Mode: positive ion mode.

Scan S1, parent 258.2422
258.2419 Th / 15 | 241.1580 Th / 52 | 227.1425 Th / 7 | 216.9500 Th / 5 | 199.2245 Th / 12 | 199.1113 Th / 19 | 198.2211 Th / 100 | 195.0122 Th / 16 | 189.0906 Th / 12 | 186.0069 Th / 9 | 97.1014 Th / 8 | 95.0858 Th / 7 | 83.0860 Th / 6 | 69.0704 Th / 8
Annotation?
Fragments with one fitting formula: 97.1014 C7H13+. Eluted at 38.2 min.

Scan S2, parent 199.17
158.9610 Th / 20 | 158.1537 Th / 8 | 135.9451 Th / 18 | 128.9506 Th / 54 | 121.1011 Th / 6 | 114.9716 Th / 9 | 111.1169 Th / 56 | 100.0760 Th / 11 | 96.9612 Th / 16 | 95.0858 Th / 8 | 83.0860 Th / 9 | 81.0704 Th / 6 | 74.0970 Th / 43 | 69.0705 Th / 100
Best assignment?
Fragments with one fitting formula: 111.1169 C8H15+, 95.0858 C7H11+. Eluted at 38.3 min.

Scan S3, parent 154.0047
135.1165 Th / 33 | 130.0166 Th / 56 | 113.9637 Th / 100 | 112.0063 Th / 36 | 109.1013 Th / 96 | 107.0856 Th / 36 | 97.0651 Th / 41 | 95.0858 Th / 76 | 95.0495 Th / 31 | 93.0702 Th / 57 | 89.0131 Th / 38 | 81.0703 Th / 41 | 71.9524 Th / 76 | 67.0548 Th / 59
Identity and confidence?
No annotation. Eluted at 38.2 min.

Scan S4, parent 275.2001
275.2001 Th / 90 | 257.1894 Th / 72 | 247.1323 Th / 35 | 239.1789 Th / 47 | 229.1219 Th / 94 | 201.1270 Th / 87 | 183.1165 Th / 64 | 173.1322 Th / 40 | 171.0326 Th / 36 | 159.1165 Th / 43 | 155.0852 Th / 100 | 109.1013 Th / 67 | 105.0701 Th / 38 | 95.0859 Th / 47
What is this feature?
Fragments with one fitting formula: 173.1322 C13H17+, 159.1165 C12H15+, 109.1013 C8H13+, 105.0701 C8H9+, 95.0859 C7H11+. Eluted at 38.3 min.

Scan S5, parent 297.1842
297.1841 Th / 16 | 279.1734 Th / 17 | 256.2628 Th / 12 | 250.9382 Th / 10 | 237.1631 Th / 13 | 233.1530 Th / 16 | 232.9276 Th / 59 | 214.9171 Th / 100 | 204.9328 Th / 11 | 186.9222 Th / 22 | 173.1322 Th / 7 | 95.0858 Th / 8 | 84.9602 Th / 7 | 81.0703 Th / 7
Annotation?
Fragments with one fitting formula: 173.1322 C13H17+, 95.0858 C7H11+. Eluted at 38.1 min.

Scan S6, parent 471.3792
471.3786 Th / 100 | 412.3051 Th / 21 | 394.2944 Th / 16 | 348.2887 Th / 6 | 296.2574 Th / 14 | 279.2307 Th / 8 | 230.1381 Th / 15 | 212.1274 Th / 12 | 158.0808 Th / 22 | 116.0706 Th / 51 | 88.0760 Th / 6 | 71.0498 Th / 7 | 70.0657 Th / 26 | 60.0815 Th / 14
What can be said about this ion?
Fragments with one fitting formula: 158.0808 C7H12NO3+, 116.0706 C5H10NO2+, 88.0760 C4H10NO+. Eluted at 38.4 min.

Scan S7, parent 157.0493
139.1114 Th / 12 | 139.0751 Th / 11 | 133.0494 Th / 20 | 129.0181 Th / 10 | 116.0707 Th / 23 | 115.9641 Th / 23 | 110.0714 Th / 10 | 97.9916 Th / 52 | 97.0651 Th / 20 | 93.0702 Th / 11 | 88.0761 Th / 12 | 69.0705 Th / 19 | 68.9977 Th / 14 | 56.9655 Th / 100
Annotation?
Fragments with one fitting formula: 129.0181 C5H5O4+, 97.0651 C6H9O+. Eluted at 38.3 min.

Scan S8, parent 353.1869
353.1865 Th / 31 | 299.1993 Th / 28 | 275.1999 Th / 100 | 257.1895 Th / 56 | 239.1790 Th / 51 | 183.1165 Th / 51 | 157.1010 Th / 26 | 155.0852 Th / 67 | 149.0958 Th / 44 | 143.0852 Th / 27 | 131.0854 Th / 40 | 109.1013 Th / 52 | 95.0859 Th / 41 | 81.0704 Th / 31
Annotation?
Fragments with one fitting formula: 155.0852 C12H11+, 149.0958 C10H13O+, 131.0854 C10H11+, 109.1013 C8H13+, 95.0859 C7H11+. Eluted at 38.1 min.

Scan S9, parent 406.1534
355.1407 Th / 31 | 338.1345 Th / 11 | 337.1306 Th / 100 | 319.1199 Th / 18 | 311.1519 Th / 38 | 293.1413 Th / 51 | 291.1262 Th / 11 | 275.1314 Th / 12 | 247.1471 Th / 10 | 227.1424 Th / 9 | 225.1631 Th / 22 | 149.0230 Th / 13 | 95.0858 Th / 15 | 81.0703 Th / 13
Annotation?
Fragments with one fitting formula: 95.0858 C7H11+. Eluted at 38.2 min.

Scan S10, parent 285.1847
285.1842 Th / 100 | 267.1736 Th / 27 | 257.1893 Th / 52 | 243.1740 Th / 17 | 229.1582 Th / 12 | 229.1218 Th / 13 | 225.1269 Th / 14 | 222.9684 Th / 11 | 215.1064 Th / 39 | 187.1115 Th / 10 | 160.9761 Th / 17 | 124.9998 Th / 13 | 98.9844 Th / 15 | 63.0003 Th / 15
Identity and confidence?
No annotation. Eluted at 38.4 min.

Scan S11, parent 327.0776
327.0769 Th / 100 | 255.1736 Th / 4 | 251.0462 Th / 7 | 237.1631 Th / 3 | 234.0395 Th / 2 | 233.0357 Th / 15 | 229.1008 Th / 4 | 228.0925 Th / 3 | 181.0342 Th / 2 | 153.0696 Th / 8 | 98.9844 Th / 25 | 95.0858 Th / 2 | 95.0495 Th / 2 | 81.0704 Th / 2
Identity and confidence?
Fragments with one fitting formula: 95.0858 C7H11+. Eluted at 38.1 min.

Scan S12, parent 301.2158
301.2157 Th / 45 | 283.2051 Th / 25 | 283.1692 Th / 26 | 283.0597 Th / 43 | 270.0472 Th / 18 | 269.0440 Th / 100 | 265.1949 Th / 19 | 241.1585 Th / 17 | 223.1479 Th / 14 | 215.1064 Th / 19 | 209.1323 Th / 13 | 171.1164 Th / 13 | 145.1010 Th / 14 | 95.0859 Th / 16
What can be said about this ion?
Fragments with one fitting formula: 171.1164 C13H15+, 145.1010 C11H13+. Eluted at 38.4 min.

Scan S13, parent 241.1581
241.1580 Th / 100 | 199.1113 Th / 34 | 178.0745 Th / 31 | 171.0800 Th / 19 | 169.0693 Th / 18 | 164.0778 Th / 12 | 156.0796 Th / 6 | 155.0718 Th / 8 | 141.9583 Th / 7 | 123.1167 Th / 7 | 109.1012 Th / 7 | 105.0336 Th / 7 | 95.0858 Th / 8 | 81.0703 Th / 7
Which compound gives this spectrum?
Fragments with one fitting formula: 123.1167 C9H15+, 109.1012 C8H13+, 95.0858 C7H11+. Eluted at 38.2 min.

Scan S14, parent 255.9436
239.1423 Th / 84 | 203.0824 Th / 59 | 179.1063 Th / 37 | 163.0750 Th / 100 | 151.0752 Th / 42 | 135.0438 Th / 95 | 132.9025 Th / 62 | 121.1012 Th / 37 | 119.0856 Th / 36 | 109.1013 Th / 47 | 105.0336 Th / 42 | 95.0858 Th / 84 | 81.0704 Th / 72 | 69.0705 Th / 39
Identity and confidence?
No confident match or formula. Eluted at 38.4 min.

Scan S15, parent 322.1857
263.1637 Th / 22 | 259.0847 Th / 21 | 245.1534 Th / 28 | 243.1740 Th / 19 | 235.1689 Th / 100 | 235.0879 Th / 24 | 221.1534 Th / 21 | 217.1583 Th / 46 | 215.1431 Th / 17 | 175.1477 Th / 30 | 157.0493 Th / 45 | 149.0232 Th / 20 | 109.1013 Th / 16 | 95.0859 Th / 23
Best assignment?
Fragments with one fitting formula: 109.1013 C8H13+. Eluted at 38.3 min.

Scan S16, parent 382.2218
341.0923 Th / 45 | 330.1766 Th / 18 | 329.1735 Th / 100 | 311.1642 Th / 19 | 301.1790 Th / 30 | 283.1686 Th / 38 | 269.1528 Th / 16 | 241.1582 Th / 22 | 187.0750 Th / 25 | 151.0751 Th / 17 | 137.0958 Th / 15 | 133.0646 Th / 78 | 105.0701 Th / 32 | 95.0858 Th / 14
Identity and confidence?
Fragments with one fitting formula: 151.0751 C9H11O2+, 137.0958 C9H13O+, 105.0701 C8H9+, 95.0858 C7H11+. Eluted at 38.4 min.

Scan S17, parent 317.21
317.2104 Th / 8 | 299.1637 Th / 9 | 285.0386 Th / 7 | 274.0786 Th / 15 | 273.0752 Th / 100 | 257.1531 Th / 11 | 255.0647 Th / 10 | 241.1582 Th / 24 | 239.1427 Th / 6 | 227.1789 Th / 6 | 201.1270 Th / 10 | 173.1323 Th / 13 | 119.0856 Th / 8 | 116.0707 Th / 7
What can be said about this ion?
Fragments with one fitting formula: 173.1323 C13H17+, 119.0856 C9H11+, 116.0707 C5H10NO2+. Eluted at 38.2 min.

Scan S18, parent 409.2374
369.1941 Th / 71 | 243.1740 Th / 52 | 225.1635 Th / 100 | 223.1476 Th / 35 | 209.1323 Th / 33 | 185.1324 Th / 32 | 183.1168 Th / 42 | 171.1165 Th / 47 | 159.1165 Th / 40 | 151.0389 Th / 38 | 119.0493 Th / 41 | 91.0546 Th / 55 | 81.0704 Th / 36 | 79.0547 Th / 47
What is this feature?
Fragments with one fitting formula: 171.1165 C13H15+, 159.1165 C12H15+. Eluted at 38.4 min.

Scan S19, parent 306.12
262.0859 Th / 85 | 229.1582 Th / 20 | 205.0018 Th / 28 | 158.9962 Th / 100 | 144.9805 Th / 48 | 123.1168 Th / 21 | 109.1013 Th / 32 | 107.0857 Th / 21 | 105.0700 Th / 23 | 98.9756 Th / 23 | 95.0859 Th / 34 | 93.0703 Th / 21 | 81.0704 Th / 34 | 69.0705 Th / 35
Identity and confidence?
Fragments with one fitting formula: 123.1168 C9H15+, 109.1013 C8H13+, 107.0857 C8H11+, 105.0700 C8H9+, 95.0859 C7H11+. Eluted at 38.3 min.

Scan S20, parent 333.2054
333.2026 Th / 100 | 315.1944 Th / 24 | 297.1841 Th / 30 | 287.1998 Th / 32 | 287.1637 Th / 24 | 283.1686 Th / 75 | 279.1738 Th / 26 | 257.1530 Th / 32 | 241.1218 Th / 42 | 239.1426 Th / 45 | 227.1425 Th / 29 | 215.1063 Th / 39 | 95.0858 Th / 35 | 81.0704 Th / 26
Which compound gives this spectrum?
Fragments with one fitting formula: 95.0858 C7H11+. Eluted at 38.1 min.

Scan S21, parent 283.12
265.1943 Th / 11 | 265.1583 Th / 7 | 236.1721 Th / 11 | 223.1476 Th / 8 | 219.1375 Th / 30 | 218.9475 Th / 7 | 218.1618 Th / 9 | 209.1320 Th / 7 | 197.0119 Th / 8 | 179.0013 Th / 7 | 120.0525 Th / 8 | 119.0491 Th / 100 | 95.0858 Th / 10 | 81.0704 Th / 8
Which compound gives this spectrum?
Fragments with one fitting formula: 95.0858 C7H11+. Eluted at 38.4 min.

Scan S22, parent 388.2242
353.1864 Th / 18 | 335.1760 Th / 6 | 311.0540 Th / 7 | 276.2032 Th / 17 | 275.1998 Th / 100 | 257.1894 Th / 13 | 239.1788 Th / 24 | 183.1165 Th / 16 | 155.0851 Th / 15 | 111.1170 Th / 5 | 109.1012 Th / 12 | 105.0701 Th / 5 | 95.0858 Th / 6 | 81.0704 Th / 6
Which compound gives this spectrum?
Fragments with one fitting formula: 155.0851 C12H11+, 111.1170 C8H15+, 109.1012 C8H13+, 105.0701 C8H9+, 95.0858 C7H11+. Eluted at 38.2 min.

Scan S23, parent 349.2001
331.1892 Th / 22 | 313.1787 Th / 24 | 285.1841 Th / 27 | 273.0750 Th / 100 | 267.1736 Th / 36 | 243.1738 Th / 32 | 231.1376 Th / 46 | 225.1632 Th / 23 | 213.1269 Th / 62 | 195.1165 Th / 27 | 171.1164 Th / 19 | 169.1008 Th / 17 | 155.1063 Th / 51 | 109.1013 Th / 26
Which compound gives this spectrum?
Fragments with one fitting formula: 171.1164 C13H15+, 169.1008 C13H13+, 155.1063 C9H15O2+, 109.1013 C8H13+. Eluted at 38.4 min.

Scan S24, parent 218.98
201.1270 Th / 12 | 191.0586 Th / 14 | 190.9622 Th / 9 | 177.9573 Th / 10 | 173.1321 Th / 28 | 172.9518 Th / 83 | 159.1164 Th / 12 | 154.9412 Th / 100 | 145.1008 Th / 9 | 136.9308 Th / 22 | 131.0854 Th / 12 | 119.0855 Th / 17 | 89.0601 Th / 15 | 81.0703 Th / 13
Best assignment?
Unknown. Eluted at 38.5 min.

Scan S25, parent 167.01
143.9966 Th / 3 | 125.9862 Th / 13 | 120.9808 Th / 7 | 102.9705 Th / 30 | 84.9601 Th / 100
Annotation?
Reads as calcium adduct ion (CaC3H8N2O2Na+). (p = 0.86). Eluted at 38.4 min.

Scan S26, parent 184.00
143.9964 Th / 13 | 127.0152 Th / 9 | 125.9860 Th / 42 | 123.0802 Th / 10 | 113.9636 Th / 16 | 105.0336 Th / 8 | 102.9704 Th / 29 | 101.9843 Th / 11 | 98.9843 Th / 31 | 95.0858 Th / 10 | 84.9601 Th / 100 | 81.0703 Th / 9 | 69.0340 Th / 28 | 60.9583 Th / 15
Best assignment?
No annotation. Eluted at 38.4 min.

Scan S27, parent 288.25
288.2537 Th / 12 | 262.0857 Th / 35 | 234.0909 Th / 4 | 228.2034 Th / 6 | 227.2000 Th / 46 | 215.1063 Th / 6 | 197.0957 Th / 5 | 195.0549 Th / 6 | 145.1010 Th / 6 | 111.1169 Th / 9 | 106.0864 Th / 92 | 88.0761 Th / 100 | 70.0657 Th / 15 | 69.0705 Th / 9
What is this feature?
No confident match or formula. Eluted at 38.3 min.

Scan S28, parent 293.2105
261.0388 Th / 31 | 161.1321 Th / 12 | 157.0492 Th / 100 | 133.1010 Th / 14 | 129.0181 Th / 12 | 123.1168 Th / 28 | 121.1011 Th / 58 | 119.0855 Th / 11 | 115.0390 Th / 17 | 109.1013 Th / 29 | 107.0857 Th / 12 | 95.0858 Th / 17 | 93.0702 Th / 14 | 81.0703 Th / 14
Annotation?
Fragments with one fitting formula: 123.1168 C9H15+, 115.0390 C5H7O3+, 109.1013 C8H13+, 95.0858 C7H11+, 93.0702 C7H9+. Eluted at 38.3 min.

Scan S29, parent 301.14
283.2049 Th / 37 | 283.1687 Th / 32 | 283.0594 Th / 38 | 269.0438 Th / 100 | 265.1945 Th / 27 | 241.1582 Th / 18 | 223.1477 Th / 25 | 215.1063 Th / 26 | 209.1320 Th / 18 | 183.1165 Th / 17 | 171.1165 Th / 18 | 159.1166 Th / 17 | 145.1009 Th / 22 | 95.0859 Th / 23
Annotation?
Fragments with one fitting formula: 171.1165 C13H15+, 159.1166 C12H15+, 145.1009 C11H13+, 95.0859 C7H11+. Eluted at 38.3 min.

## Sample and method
Organism: Aspergillus wentii
Mass spectrometer: Q Exactive
Data set: FAC-MS A terreus
Tags: FAC-MS
MassIVE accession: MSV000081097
